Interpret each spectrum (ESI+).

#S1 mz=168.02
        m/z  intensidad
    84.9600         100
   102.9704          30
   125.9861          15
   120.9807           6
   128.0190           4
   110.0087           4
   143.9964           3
Likely inorganic or metal-containing ion. (p = 0.80). RT = 69.9 min

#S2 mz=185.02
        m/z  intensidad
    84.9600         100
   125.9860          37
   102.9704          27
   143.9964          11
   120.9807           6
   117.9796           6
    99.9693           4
Likely inorganic or metal-containing ion. (p = 0.80). RT = 70.0 min

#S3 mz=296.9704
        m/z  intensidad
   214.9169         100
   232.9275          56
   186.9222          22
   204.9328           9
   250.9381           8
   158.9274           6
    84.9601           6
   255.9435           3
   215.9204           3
Likely inorganic or metal-containing ion. (p = 0.80). RT = 69.9 min

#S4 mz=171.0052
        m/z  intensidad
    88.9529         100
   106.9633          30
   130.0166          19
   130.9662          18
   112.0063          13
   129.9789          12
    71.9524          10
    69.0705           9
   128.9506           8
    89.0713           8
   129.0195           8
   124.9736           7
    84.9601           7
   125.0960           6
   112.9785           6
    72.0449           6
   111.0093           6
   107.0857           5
Formula: undetermined. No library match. RT = 70.0 min

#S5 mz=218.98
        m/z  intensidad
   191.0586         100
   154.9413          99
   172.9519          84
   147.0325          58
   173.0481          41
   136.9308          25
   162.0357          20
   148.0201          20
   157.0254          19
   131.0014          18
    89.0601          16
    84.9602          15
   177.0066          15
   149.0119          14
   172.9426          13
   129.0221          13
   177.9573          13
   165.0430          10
Formula: undetermined. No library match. RT = 70.0 min

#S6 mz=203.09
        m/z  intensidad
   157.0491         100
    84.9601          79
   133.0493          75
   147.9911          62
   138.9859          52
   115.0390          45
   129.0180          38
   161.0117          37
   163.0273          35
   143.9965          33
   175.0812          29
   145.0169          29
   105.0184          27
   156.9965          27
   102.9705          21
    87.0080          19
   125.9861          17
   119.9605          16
Small ions: 157.0491 C7H9O4+, 133.0493 C5H9O4+, 129.0180 C5H5O4+, 115.0390 C5H7O3+, 105.0184 C3H5O4+, 87.0080 C3H3O3+. Formula: undetermined. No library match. RT = 69.9 min

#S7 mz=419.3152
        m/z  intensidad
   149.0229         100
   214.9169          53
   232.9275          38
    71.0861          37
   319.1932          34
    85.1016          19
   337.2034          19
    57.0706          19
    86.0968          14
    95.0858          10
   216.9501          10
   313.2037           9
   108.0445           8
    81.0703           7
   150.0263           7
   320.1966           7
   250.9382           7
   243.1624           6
Small ions: 108.0445 C6H6NO+, 95.0858 C7H11+. Formula: undetermined. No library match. RT = 69.9 min

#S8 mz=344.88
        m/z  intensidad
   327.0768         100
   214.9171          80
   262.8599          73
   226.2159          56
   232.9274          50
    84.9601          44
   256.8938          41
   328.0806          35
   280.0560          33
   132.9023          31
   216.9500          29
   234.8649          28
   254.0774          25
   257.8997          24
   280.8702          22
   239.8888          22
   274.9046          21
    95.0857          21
Small ions: 95.0857 C7H11+. Formula: undetermined. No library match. RT = 70.0 min

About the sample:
Source: Aspergillus wentii
Mass spectrometer: Q Exactive
Study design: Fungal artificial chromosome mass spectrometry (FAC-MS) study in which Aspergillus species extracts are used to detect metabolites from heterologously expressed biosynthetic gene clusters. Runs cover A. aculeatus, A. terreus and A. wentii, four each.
Dataset: FAC-MS A terreus
